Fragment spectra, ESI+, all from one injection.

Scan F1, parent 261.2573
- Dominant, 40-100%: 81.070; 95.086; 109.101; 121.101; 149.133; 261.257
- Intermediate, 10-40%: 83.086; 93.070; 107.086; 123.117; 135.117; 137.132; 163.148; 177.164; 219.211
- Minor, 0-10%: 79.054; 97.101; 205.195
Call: Best ion formula, uncertain: C19H33+. This spectrum alone may not be enough to confirm it. Elutes at 13.4 min.
Assigned peaks: 79.054 C6H7+ loss of C13H26; 81.070 C6H9+ loss of C13H24; 83.086 C6H11+ loss of C13H22; 93.070 C7H9+ loss of C12H24; 95.086 C7H11+ loss of C12H22; 97.101 C7H13+ loss of C12H20; 107.086 C8H11+ loss of C11H22; 109.101 C8H13+ loss of C11H20; 121.101 C9H13+ loss of C10H20; 123.117 C9H15+ loss of C10H18; 135.117 C10H15+ loss of C9H18; 137.132 C10H17+ loss of C9H16; 149.133 C11H17+ loss of C8H16; 163.148 C12H19+ loss of C7H14; 177.164 C13H21+ loss of C6H12; 205.195 C15H25+ loss of C4H8; 219.211 C16H27+ loss of C3H6; 261.257 C19H33+ precursor

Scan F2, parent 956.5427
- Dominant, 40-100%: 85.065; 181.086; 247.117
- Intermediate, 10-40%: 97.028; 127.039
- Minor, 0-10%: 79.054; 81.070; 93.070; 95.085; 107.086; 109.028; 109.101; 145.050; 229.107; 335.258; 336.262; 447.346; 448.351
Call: Fragments with one fitting formula: 127.039 C6H7O3+, 97.028 C5H5O2+, 95.085 C7H11+, 85.065 C5H9O+. Elutes at 13.4 min.

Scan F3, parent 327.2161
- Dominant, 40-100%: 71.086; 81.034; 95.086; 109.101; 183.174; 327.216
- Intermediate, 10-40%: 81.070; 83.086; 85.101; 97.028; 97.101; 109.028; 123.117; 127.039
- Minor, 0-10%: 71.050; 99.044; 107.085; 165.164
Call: Best ion formula, uncertain: C18H31O5+. Elutes at 13.4 min.
Assigned peaks: 71.050 C4H7O+; 71.086 C5H11+; 81.034 C5H5O+; 81.070 C6H9+; 83.086 C6H11+; 85.101 C6H13+; 95.086 C7H11+; 97.028 C5H5O2+; 97.101 C7H13+; 99.044 C5H7O2+; 109.028 C6H5O2+; 109.101 C8H13+; 123.117 C9H15+; 127.039 C6H7O3+; 165.164 C12H21+ loss of C6H10O5; 183.174 C12H23O+ loss of C6H8O4; 327.216 C18H31O5+ precursor

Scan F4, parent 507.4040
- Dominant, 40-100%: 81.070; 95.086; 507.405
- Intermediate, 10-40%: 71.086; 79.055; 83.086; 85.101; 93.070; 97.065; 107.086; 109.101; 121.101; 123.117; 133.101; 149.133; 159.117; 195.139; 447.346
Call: Best ion formula, uncertain: C31H55O5+. Elutes at 14.3 min.
Assigned peaks: 71.086 C5H11+; 79.055 C6H7+; 81.070 C6H9+; 83.086 C6H11+; 85.101 C6H13+; 93.070 C7H9+; 95.086 C7H11+; 97.065 C6H9O+; 107.086 C8H11+; 109.101 C8H13+; 121.101 C9H13+; 123.117 C9H15+; 133.101 C10H13+; 149.133 C11H17+; 159.117 C12H15+; 195.139 C12H19O2+; 447.346 C28H47O4+ loss of C3H8O; 507.405 C31H55O5+ precursor

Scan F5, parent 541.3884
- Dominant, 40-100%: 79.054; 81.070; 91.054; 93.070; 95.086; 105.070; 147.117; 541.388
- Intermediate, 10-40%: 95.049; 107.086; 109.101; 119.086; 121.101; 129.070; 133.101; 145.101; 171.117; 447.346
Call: Best ion formula, uncertain: C34H53O5+. Elutes at 14.4 min.
Assigned peaks: 79.054 C6H7+; 81.070 C6H9+; 91.054 C7H7+; 93.070 C7H9+; 95.049 C6H7O+; 95.086 C7H11+; 105.070 C8H9+; 107.086 C8H11+; 109.101 C8H13+; 119.086 C9H11+; 121.101 C9H13+; 129.070 C10H9+; 133.101 C10H13+; 145.101 C11H13+; 147.117 C11H15+; 171.117 C13H15+; 447.346 C28H47O4+ loss of C6H6O; 541.388 C34H53O5+ precursor

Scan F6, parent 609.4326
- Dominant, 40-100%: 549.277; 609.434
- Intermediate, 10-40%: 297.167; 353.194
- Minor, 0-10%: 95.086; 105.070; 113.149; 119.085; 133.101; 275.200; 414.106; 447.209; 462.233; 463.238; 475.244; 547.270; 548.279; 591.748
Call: Fragments with one fitting formula: 133.101 C10H13+, 119.085 C9H11+, 105.070 C8H9+, 95.086 C7H11+. Elutes at 15.1 min.

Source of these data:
Organism or sample type: Solanum lycopersicum
Instrument: Q Exactive
Study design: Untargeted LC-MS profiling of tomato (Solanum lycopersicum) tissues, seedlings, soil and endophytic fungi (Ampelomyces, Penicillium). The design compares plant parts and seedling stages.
This injection: extract: methanol-water (1:1); material: Seedling; time: 2 days post planting; method: Scherzo column, positive ESI, Q Exactive
Project: Tomato Endophyte Positive Mode
